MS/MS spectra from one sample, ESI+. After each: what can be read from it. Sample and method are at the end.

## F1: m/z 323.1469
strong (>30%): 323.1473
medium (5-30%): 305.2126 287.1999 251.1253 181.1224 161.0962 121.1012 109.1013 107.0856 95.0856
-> Ion formula probably C15H24NaO6+. Estimated probability 0.57. Elutes at 9.4 min.
Fragment ions: 95.0856: C7H11+; 107.0856: C8H11+; 109.1013: C8H13+; 121.1012: C9H13+; 161.0962: C11H13O+; 181.1224: C11H17O2+; 251.1253: C12H20NaO4+ loss of C3H4O2; 323.1473: C15H24NaO6+ precursor

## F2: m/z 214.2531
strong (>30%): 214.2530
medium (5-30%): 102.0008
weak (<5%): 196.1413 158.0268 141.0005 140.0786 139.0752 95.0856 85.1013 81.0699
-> Ion formula probably C14H32N+. Elutes at 9.4 min.

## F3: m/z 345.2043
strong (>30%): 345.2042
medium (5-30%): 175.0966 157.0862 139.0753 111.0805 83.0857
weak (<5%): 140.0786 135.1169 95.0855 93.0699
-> Ion formula probably C19H30NaO4+. Another ion of the same compound would help confirm this. Estimated probability 0.80. Elutes at 9.5 min.
Fragment ions: 83.0857: C6H11+; 93.0699: C7H9+; 95.0855: C7H11+; 111.0805: C7H11O+; 135.1169: C10H15+; 139.0753: C8H11O2+; 157.0862: C8H13O3+; 175.0966: C8H15O4+; 345.2042: C19H30NaO4+ precursor

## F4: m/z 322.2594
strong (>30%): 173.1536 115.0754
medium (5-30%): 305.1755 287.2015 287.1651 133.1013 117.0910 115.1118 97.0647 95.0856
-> Low-mass fragments fit 173.1536 C10H21O2+, 117.0910 C6H13O2+, 115.1118 C7H15O+, 115.0754 C6H11O2+, 97.0647 C6H9O+, 95.0856 C7H11+. Tentative formulas, best first: C16H36NO5+ (74% of fragment height). Elutes at 9.5 min.

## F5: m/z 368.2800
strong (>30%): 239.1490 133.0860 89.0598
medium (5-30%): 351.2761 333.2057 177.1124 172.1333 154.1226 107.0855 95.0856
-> Ion formula probably C21H38NO4+. Estimated probability 0.51. Elutes at 9.6 min.
Fragment ions: 95.0856: C7H11+; 107.0855: C8H11+; 154.1226: C9H16NO+; 172.1333: C9H18NO2+; 351.2761: C21H37NO3+•

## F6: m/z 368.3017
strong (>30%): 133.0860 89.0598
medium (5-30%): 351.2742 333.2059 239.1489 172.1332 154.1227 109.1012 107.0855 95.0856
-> Mass differences fit NH3 to 351.2742. Low-mass fragments fit 154.1227 C9H16NO+, 133.0860 C6H13O3+, 109.1012 C8H13+, 107.0855 C8H11+, 95.0856 C7H11+, 89.0598 C4H9O2+. Commonly read as 133.0860 (polyethylene glycol unit), 89.0598 (polyethylene glycol unit), though other structures fit. Elutes at 9.6 min.

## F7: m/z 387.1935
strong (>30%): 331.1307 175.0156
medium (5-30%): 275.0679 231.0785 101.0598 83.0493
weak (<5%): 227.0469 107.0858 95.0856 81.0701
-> Mass differences fit C4H8 to 331.1307. Low-mass fragments fit 101.0598 C5H9O2+, 83.0493 C5H7O+. Tentative formulas, best first: C19H32O6P+ (90% of fragment height). Elutes at 9.6 min.

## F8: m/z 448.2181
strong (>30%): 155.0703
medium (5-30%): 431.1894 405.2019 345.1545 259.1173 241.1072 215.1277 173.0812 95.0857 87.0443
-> Tentatively CC1CC(=O)OC(C)CC(=O)OC(C)CC(=O)OC(C)CC(=O)OC(C)CC(=O)O1 or a related isomer (C20H30O10, [M+NH4]+). Estimated probability 0.51. Elutes at 9.7 min.
Fragment ions: 87.0443: C4H7O2+; 95.0857: C7H11+; 155.0703: C8H11O3+; 173.0812: C8H13O4+; 215.1277: C11H19O4+; 241.1072: C12H17O5+; 259.1173: C12H19O6+; 345.1545: C16H25O8+
Candidates for C20H30O10 [M+NH4]+, with the chance of each: 41% CC1CC(=O)OC(C)CC(=O)OC(C)CC(=O)OC(C)CC(=O)OC(C)CC(=O)O1; 59% none of these

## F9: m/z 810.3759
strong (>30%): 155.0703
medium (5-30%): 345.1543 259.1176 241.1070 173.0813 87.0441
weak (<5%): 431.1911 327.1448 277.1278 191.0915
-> [M+NH4]+ of C36H56O19, probably CC(O)CC(=O)OC(C)CC(=O)OC(C)CC(=O)OC(C)CC(=O)OC(C)CC(=O)OC(C)CC(=O)OC(C)CC(=O)OC(C)CC(=O)OC(C)CC(=O)O. Class: Carboxylic acids and derivatives. Estimated probability 0.75. Elutes at 9.7 min.
Fragment ions: 87.0441: C4H7O2+; 155.0703: C8H11O3+; 173.0813: C8H13O4+; 241.1070: C12H17O5+; 259.1176: C12H19O6+; 345.1543: C16H25O8+; 431.1911: C20H31O10+
Candidates for C36H56O19 [M+NH4]+, with the chance of each: 75% CC(O)CC(=O)OC(C)CC(=O)OC(C)CC(=O)OC(C)CC(=O)OC(C)CC(=O)OC(C)CC(=O)OC(C)CC(=O)OC(C)CC(=O)OC(C)CC(=O)O; 25% none of these

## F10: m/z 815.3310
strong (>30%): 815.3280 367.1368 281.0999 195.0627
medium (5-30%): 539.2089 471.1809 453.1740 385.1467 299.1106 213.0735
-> [M+Na]+ of C36H56O19, probably CC(O)CC(=O)OC(C)CC(=O)OC(C)CC(=O)OC(C)CC(=O)OC(C)CC(=O)OC(C)CC(=O)OC(C)CC(=O)OC(C)CC(=O)OC(C)CC(=O)O. Class: Carboxylic acids and derivatives. Estimated probability 0.78. Elutes at 9.7 min.
Fragment ions: 195.0627: C8H12NaO4+; 213.0735: C8H14NaO5+; 281.0999: C12H18NaO6+; 299.1106: C12H20NaO7+; 367.1368: C16H24NaO8+; 385.1467: C16H26NaO9+; 453.1740: C20H30NaO10+; 539.2089: C24H36NaO12+; 815.3280: C36H56NaO19+ precursor
Candidates for C36H56O19 [M+Na]+, with the chance of each: 78% CC(O)CC(=O)OC(C)CC(=O)OC(C)CC(=O)OC(C)CC(=O)OC(C)CC(=O)OC(C)CC(=O)OC(C)CC(=O)OC(C)CC(=O)OC(C)CC(=O)O; 22% none of these

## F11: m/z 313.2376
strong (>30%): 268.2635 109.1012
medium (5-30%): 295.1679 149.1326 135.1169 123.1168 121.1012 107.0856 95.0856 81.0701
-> Likely formula C18H32O4 ([M+H]+, ion C18H33O4+). Elutes at 9.7 min.

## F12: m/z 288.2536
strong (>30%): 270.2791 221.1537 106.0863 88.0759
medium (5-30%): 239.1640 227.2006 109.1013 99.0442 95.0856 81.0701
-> Composition C16H34NO3+; not identified further. A better scan would help confirm this. Estimated probability 0.98. Elutes at 9.7 min.
Fragment ions: 81.0701: C6H9+; 88.0759: C4H10NO+; 95.0856: C7H11+; 99.0442: C5H7O2+; 106.0863: C4H12NO2+; 109.1013: C8H13+; 227.2006: C14H27O2+ loss of C2H7NO
Candidates for C16H33NO3 [M+H]+, with the chance of each: 11% Lauryl diethanolamide, CCCCCCCCCCCC(=O)N(CCO)CCO; 3% N-(1,3-dihydroxy-2-methylpropan-2-yl)dodecanamide, CCCCCCCCCCCC(=O)NC(C)(CO)CO; 86% none of these

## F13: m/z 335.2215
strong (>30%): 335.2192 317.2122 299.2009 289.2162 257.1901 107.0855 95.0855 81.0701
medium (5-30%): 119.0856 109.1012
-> Mass differences fit 2 H2O to 299.2009, CH2O2 to 289.2162. Low-mass fragments fit 119.0856 C9H11+, 109.1012 C8H13+, 107.0855 C8H11+, 95.0855 C7H11+, 81.0701 C6H9+. Elutes at 9.7 min.

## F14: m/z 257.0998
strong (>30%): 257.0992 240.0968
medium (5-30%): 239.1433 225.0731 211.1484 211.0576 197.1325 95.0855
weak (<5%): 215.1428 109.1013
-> Likely formula C16H16OS ([M+H]+, ion C16H17OS+). Estimated probability 0.86. Elutes at 9.8 min.
Fragment ions: 95.0855: C7H11+; 109.1013: C8H13+; 197.1325: C15H17+ loss of COS; 211.0576: C14H11S+ loss of C2H6O; 225.0731: C15H13S+ loss of CH4O; 240.0968: C16H16S+•; 257.0992: C16H17OS+ precursor
Candidates for C16H16OS [M+H]+, with the chance of each: 4% 3-ethyl-8-methyl-6H-benzo[c]thiochromene 5-oxide, CCc1ccc2c(c1)S(=O)Cc1cc(C)ccc1-2; 3% 2,9,9-trimethylthioxanthene 10-oxide, Cc1ccc2c(c1)C(C)(C)c1ccccc1S2=O; 3% CCc1ccc2c(c1)S(=O)c1cc(CC)ccc1-2 (in silico); 90% none of these

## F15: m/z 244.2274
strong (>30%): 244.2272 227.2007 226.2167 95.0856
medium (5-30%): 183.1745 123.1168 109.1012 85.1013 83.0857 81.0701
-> Tentatively N-lauroylethanolamine, CCCCCCCCCCCC(=O)NCCO or a related isomer (C14H29NO2, [M+H]+). Class: Organonitrogen compounds. Estimated probability 0.52. Elutes at 9.8 min.
Fragment ions: 81.0701: C6H9+; 83.0857: C6H11+; 85.1013: C6H13+; 95.0856: C7H11+; 109.1012: C8H13+; 123.1168: C9H15+; 183.1745: C12H23O+ loss of C2H7NO; 226.2167: C14H28NO+ loss of H2O; 227.2007: C14H27O2+ loss of NH3; 244.2272: C14H30NO2+ precursor
Candidates for C14H29NO2 [M+H]+, with the chance of each: 52% N-lauroylethanolamine, CCCCCCCCCCCC(=O)NCCO; 11% N-(3-hydroxypropyl)undecanamide, CCCCCCCCCCC(=O)NCCCO; 5% 2-aminoethyl dodecanoate, CCCCCCCCCCCC(=O)OCCN; 32% none of these

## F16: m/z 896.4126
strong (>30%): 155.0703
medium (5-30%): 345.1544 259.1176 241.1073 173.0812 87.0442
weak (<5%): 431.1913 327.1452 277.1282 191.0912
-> [M+NH4]+ of C40H62O21, probably CC(O)CC(=O)OC(C)CC(=O)OC(C)CC(=O)OC(C)CC(=O)OC(C)CC(=O)OC(C)CC(=O)OC(C)CC(=O)OC(C)CC(=O)OC(C)CC(=O)OC(C)CC(=O)O. Class: Carboxylic acids and derivatives. Estimated probability 0.72. Elutes at 9.9 min.
Fragment ions: 87.0442: C4H7O2+; 155.0703: C8H11O3+; 173.0812: C8H13O4+; 241.1073: C12H17O5+; 259.1176: C12H19O6+; 345.1544: C16H25O8+
Candidates for C40H62O21 [M+NH4]+, with the chance of each: 72% CC(O)CC(=O)OC(C)CC(=O)OC(C)CC(=O)OC(C)CC(=O)OC(C)CC(=O)OC(C)CC(=O)OC(C)CC(=O)OC(C)CC(=O)OC(C)CC(=O)OC(C)CC(=O)O; 28% none of these

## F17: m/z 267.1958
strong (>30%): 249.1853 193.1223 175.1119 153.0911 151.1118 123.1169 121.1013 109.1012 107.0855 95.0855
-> Likely formula C16H26O3 ([M+H]+, ion C16H27O3+). Estimated probability 0.88. Elutes at 9.9 min.
Fragment ions: 95.0855: C7H11+; 107.0855: C8H11+; 109.1012: C8H13+; 121.1013: C9H13+; 123.1169: C9H15+; 151.1118: C10H15O+; 153.0911: C9H13O2+; 193.1223: C12H17O2+ loss of C4H10O; 249.1853: C16H25O2+ loss of H2O

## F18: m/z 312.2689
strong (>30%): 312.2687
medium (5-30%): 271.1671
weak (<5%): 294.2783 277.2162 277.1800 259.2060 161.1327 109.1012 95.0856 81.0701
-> Low-mass fragments fit 161.1327 C12H17+, 109.1012 C8H13+, 95.0856 C7H11+, 81.0701 C6H9+. Elutes at 9.9 min.

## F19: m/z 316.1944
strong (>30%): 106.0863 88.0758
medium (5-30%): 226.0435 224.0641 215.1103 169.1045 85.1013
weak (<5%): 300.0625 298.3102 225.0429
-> Likely formula C16H29NO3S ([M+H]+, ion C16H30NO3S+). A better scan would help confirm this. Estimated probability 0.77. Elutes at 9.9 min.
Fragment ions: 85.1013: C6H13+; 88.0758: C4H10NO+; 106.0863: C4H12NO2+; 169.1045: C10H17S+; 215.1103: C11H19O2S+

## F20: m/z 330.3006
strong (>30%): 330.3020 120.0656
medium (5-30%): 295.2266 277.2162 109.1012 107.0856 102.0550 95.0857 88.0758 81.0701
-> Likely CCCCCCCCCCCCCCCNC(C(=O)O)C(C)O or a close isomer (C19H39NO3, [M+H]+). Estimated probability 0.76. Elutes at 9.9 min.
Fragment ions: 81.0701: C6H9+; 88.0758: C4H10NO+; 95.0857: C7H11+; 102.0550: C4H8NO2+; 107.0856: C8H11+; 109.1012: C8H13+; 120.0656: C4H10NO3+; 330.3020: C19H40NO3+ precursor
Candidates for C19H39NO3 [M+H]+, with the chance of each: 36% CCCCCCCCCCCCCCCNC(C(=O)O)C(C)O; 64% none of these

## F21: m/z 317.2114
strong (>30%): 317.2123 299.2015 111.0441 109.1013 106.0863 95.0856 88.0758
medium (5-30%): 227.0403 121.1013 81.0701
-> Composition C20H29O3+; not identified further. Estimated probability 1.00. Elutes at 9.9 min.
Fragment ions: 81.0701: C6H9+; 95.0856: C7H11+; 109.1013: C8H13+; 111.0441: C6H7O2+; 121.1013: C9H13+; 299.2015: C20H27O2+ loss of H2O; 317.2123: C20H29O3+ precursor
Candidates for C20H28O3 [M+H]+, with the chance of each: 45% CC(C)(O)c1ccc2c(c1)CCC1C(C)(C(=O)O)CCCC21C; 55% none of these

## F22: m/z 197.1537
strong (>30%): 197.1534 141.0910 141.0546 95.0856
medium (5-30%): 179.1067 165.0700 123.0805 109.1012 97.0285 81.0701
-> Likely formula C12H20O2 ([M+H]+, ion C12H21O2+). Estimated probability 0.88. Elutes at 10.0 min.
Fragment ions: 81.0701: C6H9+; 95.0856: C7H11+; 97.0285: C5H5O2+; 109.1012: C8H13+ loss of C4H8O2; 123.0805: C8H11O+ loss of C4H10O; 141.0910: C8H13O2+ loss of C4H8; 197.1534: C12H21O2+ precursor

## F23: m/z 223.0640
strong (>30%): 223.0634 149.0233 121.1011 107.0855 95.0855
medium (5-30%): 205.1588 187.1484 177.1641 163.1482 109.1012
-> Low-mass fragments fit 107.0855 C8H11+, 95.0855 C7H11+. Elutes at 10.0 min.

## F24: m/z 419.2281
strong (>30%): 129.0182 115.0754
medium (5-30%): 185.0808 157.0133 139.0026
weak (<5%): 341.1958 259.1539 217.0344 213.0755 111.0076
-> Tentatively CCCCOC(=O)COC(=O)CC(O)(CC(=O)OCCCC)C(=O)OCCCC or a related isomer (C20H34O9, [M+H]+). Estimated probability 0.51. Elutes at 10.0 min.
Fragment ions: 115.0754: C6H11O2+; 129.0182: C5H5O4+; 157.0133: C6H5O5+; 185.0808: C9H13O4+; 217.0344: C8H9O7+

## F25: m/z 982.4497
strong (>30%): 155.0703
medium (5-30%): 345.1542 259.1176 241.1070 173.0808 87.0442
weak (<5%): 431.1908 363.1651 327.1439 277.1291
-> Likely formula C44H68O23 ([M+NH4]+, ion C44H72NO23+). Estimated probability 0.87. Elutes at 10.0 min.
Fragment ions: 87.0442: C4H7O2+; 155.0703: C8H11O3+; 173.0808: C8H13O4+; 241.1070: C12H17O5+; 259.1176: C12H19O6+; 345.1542: C16H25O8+; 431.1908: C20H31O10+
Candidates for C44H68O23 [M+NH4]+, with the chance of each: 20% CC(O)CC(=O)OC(C)CC(=O)OC(C)CC(=O)OC(C)CC(=O)OC(C)CC(=O)OC(C)CC(=O)OC(C)CC(=O)OC(C)CC(=O)OC(C)CC(=O)OC(C)CC(=O)OC(C)CC(=O)O (in silico); 80% none of these

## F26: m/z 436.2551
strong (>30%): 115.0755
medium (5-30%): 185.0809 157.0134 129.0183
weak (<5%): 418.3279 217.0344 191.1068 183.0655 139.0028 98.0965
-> Tentatively CCCCOC(=O)COC(=O)CC(O)(CC(=O)OCCCC)C(=O)OCCCC or a related isomer (C20H34O9, [M+NH4]+). Estimated probability 0.52. Elutes at 10.0 min.
Fragment ions: 115.0755: C6H11O2+; 129.0183: C5H5O4+; 157.0134: C6H5O5+; 183.0655: C9H11O4+; 185.0809: C9H13O4+; 191.1068: C12H15O2+

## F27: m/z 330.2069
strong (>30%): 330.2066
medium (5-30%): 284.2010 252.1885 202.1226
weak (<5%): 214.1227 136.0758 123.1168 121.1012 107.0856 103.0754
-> Tentatively CC(C)c1ccc2c(c1)C(=NO)CC1C(C)(C(=O)O)CCCC21C or a related isomer (C20H27NO3, [M+H]+). Class: Prenol lipids. Estimated probability 0.51. Elutes at 10.0 min.
Fragment ions: 103.0754: C5H11O2+; 107.0856: C8H11+; 121.1012: C9H13+; 123.1168: C9H15+; 136.0758: C8H10NO+; 202.1226: C13H16NO+; 214.1227: C14H16NO+; 284.2010: C19H26NO+ loss of CH2O2; 330.2066: C20H28NO3+ precursor
Candidates for C20H27NO3 [M+H]+, with the chance of each: 23% CC(C)c1ccc2c(c1)C(=NO)CC1C(C)(C(=O)O)CCCC21C; 10% CC(C)c1ccc2c(c1)NC(=O)CC1C(C)(C(=O)O)CCCC21C; 67% none of these

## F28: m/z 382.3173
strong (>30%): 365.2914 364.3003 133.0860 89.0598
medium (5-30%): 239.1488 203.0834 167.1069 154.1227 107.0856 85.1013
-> Mass differences fit NH3 to 365.2914. Low-mass fragments fit 167.1069 C10H15O2+, 154.1227 C9H16NO+, 133.0860 C6H13O3+, 107.0856 C8H11+, 89.0598 C4H9O2+, 85.1013 C6H13+. Commonly read as 133.0860 (polyethylene glycol unit), 89.0598 (polyethylene glycol unit), though other structures fit. Elutes at 10.1 min.

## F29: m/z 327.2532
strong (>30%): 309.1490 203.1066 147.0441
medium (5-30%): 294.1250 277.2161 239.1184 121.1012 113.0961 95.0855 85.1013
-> Likely formula C19H34O4 ([M+H]+, ion C19H35O4+). Elutes at 10.1 min.

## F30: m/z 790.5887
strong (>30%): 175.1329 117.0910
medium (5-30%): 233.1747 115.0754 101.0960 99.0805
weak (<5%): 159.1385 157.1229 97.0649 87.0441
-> [M+NH4]+ of C39H80O14, probably CC(O)COC(C)COC(C)COC(C)COC(C)COC(C)COC(C)COC(C)COC(C)COC(C)COC(C)COC(C)COC(C)CO. Estimated probability 0.76. Elutes at 10.1 min.
Fragment ions: 99.0805: C6H11O+; 101.0960: C6H13O+; 115.0754: C6H11O2+; 117.0910: C6H13O2+; 157.1229: C9H17O2+; 175.1329: C9H19O3+; 233.1747: C12H25O4+
Candidates for C39H80O14 [M+NH4]+, with the chance of each: 76% CC(O)COC(C)COC(C)COC(C)COC(C)COC(C)COC(C)COC(C)COC(C)COC(C)COC(C)COC(C)COC(C)CO; 24% none of these

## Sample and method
Source given for the study: environmental samples
Instrument: Q Exactive
Preparation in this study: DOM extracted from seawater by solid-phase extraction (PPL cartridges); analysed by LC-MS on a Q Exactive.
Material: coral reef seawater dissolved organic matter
Setting: coral reef
Method: Q Exactive LC-MS
Extract: solid-phase extraction (PPL)
Dataset: DOM - Curacao Coral Reef
Tags: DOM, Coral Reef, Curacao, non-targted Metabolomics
